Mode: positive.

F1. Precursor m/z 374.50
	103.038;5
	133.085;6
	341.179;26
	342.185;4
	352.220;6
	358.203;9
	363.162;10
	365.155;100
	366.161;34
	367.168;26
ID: Likely siloxane background ion. This scan alone may not settle the call. Retention 418 s.

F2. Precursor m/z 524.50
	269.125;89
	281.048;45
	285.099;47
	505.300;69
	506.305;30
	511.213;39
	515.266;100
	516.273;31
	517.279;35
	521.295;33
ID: Likely siloxane background ion. This scan alone may not settle the call. Retention 419 s.

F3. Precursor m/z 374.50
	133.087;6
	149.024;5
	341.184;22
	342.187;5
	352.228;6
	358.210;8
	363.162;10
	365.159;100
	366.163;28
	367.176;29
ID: Likely siloxane background ion. This scan alone may not settle the call. Retention 419 s.

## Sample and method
Source: Homo sapiens
MS platform: TripleTOF 5600+
Study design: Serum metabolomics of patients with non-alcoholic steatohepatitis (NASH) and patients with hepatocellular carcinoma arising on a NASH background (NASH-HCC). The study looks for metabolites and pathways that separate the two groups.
Method: SWATH positive mode
Clinical group: NASH with hepatocellular carcinoma
Material: serum
Project: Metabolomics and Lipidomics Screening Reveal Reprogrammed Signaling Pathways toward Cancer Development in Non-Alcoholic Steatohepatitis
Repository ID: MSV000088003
